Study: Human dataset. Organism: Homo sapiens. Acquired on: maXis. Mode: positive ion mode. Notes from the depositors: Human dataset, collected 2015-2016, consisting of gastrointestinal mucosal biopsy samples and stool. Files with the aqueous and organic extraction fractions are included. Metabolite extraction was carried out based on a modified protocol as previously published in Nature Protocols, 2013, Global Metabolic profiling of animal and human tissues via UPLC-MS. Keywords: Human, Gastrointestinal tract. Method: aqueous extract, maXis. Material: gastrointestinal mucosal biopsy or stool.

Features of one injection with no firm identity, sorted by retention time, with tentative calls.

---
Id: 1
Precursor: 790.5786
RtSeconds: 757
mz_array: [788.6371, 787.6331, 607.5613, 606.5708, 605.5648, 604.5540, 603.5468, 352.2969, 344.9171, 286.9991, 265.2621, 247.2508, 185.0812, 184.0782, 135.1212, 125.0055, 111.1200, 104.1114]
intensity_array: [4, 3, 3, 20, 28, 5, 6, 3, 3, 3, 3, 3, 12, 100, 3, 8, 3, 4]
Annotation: Composition C46H81NO7P+; not identified further. This scan alone may not settle the call. Some main peaks are unassigned, so the spectrum may be mixed.

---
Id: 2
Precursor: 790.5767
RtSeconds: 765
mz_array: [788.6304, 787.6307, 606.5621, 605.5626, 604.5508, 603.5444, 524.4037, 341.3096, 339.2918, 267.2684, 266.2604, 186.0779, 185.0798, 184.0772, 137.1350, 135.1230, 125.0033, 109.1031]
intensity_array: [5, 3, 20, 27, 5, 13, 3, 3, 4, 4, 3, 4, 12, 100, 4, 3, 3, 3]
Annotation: Best ion formula, uncertain: C46H81NO7P+.

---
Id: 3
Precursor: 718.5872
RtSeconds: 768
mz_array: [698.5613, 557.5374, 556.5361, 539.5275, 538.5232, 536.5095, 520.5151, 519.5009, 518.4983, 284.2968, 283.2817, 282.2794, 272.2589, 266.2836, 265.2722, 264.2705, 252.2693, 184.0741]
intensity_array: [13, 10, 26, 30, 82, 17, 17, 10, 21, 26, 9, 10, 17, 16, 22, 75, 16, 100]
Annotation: Neutral losses: C6H10O5 to 556.5361, C6H12O6 to 538.5232.

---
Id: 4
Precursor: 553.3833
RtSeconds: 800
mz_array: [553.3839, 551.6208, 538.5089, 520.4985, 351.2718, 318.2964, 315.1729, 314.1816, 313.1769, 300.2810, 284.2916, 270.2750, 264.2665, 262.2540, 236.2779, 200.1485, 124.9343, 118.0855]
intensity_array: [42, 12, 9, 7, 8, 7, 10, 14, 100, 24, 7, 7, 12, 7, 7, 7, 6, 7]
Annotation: Best ion formula, uncertain: C30H58NaO5S+. This scan alone may not settle the call. Some main peaks are unassigned, so the spectrum may be mixed.

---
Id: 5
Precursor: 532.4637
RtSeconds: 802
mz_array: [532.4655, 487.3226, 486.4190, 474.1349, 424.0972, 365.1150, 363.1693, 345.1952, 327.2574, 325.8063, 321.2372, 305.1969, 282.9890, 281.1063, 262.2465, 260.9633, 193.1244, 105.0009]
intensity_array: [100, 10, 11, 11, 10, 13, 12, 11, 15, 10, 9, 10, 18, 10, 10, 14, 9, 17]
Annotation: Best ion formula, uncertain: C32H63NNaO3+. Another ion of the same compound would help confirm this. Some main peaks are unassigned, so the spectrum may be mixed.

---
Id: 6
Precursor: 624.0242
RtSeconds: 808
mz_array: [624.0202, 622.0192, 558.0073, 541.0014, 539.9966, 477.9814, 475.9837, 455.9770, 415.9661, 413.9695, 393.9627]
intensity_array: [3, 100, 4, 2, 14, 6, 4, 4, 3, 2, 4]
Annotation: Reads as inorganic or metal-containing ion.

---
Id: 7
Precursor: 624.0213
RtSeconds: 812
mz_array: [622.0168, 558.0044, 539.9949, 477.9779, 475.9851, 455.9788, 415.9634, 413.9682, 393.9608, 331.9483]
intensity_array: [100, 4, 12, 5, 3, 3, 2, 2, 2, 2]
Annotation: Reads as inorganic or metal-containing ion.

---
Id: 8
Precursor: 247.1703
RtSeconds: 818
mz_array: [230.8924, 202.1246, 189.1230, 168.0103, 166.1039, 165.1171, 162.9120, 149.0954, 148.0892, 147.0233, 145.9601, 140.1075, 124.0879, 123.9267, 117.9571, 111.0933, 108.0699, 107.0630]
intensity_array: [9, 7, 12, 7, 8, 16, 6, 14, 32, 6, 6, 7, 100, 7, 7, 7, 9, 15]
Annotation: Best ion formula, uncertain: C16H23O2+. This scan alone may not settle the call.
